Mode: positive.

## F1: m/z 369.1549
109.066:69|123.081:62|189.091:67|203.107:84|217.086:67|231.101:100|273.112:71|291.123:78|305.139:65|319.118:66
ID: Ion formula C18H25O8+; adduct and structure open. (p = 0.99). Elutes at 6.8 min.
Fragment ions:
  109.066: C7H9O+
  189.091: C12H13O2+
  203.107: C13H15O2+
  217.086: C13H13O3+
  273.112: C16H17O4+ loss of C2H8O4
  291.123: C16H19O5+ loss of C2H6O3
  305.139: C17H21O5+ loss of CH2O2 + H2O
  319.118: C17H19O6+ loss of CH6O2

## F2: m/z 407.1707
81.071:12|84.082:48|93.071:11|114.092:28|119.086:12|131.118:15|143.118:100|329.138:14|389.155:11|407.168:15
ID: Low-mass fragments fit 143.118 C7H15N2O+, 131.118 C6H15N2O+, 119.086 C9H11+, 114.092 C6H12NO+, 93.071 C7H9+, 84.082 C5H10N+, 81.071 C6H9+. Often a marker: 84.082 (lysine or pipecolate immonium); isomers are possible. Candidate ion formulas, none certain: C22H23N4O4+ (score 0.12, explains 96%). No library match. Elutes at 6.8 min.

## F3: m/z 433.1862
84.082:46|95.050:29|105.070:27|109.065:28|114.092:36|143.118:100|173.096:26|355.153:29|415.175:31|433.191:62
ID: Low-mass fragments fit 114.092 C6H12NO+, 109.065 C7H9O+, 105.070 C8H9+, 95.050 C6H7O+, 84.082 C5H10N+. Often a marker: 84.082 (lysine or pipecolate immonium); isomers are possible. No formula scored well. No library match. Elutes at 6.9 min.

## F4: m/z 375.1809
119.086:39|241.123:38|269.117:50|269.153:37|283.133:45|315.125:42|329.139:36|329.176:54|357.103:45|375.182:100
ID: Ion C21H27O6+, likely [M+H]+ of C21H26O6; structure open. (p = 0.85). Elutes at 6.9 min.
Fragment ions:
  119.086: C9H11+
  241.123: C16H17O2+
  269.117: C17H17O3+
  283.133: C18H19O3+ loss of C3H8O3
  315.125: C18H19O5+ loss of C3H8O
  329.139: C19H21O5+ loss of C2H6O
  329.176: C20H25O4+ loss of CH2O2
  375.182: C21H27O6+ precursor

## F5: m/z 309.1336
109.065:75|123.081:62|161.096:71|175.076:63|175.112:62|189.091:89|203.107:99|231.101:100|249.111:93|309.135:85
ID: Ion C16H21O6+, likely [M+H]+ of C16H20O6; structure open. (p = 0.91). Elutes at 6.9 min.
Fragment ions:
  109.065: C7H9O+
  161.096: C11H13O+
  175.076: C11H11O2+
  175.112: C12H15O+
  189.091: C12H13O2+
  203.107: C13H15O2+
  309.135: C16H21O6+ precursor

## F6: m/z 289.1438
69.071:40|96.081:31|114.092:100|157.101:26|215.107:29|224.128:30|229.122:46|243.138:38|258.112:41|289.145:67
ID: Ion formula C17H21O4+; adduct and structure open. (p = 1.00). Elutes at 6.8 min.
Fragment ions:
  69.071: C5H9+
  157.101: C12H13+
  215.107: C14H15O2+ loss of C3H6O2
  243.138: C16H19O2+ loss of CH2O2
  289.145: C17H21O4+ precursor

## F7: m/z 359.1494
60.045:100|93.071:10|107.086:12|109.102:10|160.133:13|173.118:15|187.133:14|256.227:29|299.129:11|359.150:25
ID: Ion C20H23O6+, likely [M+H]+ of C20H22O6; structure open. Elutes at 6.9 min.

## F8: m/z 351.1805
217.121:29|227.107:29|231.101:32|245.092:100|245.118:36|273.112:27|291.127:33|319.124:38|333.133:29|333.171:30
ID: Ion C19H27O6+, likely [M+H]+ of C19H26O6; structure open. (p = 0.87). Elutes at 6.8 min.
Fragment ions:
  245.118: C15H17O3+
  333.171: C19H25O5+ loss of H2O

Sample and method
Source given for the study: environmental samples
Preparation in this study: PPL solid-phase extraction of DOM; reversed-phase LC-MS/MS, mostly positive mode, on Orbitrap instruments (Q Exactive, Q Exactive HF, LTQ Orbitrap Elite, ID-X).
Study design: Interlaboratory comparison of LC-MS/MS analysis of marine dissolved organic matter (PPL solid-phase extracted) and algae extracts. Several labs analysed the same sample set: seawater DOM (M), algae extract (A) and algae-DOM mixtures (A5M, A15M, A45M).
Material: algae extract 15% in marine DOM
Method: laboratory 12
Extract: PPL solid-phase extraction
Project: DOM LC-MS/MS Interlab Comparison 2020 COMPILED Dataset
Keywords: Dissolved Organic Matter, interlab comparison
